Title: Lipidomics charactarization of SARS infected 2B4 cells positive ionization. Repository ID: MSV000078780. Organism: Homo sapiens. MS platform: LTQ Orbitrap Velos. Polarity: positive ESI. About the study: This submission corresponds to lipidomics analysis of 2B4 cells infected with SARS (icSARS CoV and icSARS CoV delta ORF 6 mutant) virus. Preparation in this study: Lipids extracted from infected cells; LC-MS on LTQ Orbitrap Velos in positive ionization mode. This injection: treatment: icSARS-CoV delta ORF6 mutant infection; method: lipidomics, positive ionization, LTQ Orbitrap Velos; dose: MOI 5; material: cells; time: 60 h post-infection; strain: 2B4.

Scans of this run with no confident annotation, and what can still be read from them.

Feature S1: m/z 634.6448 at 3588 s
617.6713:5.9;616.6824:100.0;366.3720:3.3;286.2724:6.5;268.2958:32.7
Ion formula probably C42H84NO2+. Some main peaks are unassigned, so the spectrum may be mixed.

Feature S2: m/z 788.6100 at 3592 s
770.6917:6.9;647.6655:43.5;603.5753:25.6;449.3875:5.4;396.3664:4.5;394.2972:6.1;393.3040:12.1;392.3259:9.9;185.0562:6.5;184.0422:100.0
Ion formula probably C44H87NO8P+. Likely class: Glycerophospholipids. Estimated probability 0.71.
Peak assignments: m/z 392.3259 C21H47NO3P+; m/z 185.0562 C5H14O5P+

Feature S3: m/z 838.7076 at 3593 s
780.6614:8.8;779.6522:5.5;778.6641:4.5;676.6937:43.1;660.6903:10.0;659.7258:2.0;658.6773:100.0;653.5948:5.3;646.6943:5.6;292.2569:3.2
Composition C50H96NO8+; not identified further. A better scan would help confirm this.

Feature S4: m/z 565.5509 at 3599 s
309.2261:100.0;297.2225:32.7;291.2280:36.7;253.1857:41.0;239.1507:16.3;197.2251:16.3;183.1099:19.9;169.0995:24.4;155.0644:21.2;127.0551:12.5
Ion formula probably C37H73O3+. This ion alone may not settle the call. Some main peaks are unassigned, so the spectrum may be mixed.

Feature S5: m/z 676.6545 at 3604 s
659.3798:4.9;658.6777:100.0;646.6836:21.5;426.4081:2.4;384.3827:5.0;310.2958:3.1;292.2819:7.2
Reads as inorganic or metal-containing ion. Estimated probability 0.80.

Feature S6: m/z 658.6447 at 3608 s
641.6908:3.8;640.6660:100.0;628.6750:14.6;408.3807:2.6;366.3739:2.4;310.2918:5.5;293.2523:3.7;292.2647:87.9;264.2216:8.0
Ion formula probably C44H84NO2+. A better scan would help confirm this. Some main peaks are unassigned, so the spectrum may be mixed.

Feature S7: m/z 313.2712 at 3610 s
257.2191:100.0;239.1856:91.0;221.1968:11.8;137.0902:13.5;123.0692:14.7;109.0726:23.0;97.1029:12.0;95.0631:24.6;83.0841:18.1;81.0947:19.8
Ion formula probably C19H37O3+. Some main peaks are unassigned, so the spectrum may be mixed.

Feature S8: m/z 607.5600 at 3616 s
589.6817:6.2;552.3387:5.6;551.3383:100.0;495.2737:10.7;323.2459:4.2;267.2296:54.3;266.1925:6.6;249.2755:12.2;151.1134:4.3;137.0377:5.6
Composition C39H75O4+; not identified further. A better scan would help confirm this.

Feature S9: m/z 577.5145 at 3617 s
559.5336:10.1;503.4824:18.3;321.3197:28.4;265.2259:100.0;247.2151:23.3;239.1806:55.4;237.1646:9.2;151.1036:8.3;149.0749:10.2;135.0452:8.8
Composition C37H69O4+; not identified further. A better scan would help confirm this.

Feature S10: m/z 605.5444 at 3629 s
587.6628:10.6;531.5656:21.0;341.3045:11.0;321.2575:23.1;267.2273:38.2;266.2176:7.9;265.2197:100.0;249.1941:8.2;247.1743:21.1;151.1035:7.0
Composition C39H73O4+; not identified further. A better scan would help confirm this.

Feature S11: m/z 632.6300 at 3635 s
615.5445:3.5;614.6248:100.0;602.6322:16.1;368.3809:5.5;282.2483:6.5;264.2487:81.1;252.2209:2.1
Composition C42H82NO2+; not identified further. A better scan would help confirm this.

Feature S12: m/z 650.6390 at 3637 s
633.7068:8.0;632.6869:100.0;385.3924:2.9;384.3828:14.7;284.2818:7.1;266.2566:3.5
Ion formula probably C42H84NO3+.

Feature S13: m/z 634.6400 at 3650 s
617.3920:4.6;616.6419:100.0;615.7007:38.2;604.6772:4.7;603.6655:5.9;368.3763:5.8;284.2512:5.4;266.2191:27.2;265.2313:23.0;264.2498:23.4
Reads as inorganic or metal-containing ion. A better scan would help confirm this. Estimated probability 0.78.

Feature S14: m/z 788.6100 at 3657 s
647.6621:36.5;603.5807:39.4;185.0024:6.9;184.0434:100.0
Ion formula probably C44H87NO8P+.

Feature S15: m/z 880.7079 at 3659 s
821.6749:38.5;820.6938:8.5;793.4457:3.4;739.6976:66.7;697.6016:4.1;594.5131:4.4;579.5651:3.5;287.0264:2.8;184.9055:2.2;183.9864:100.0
Composition C52H99NO7P+; not identified further. A better scan would help confirm this.
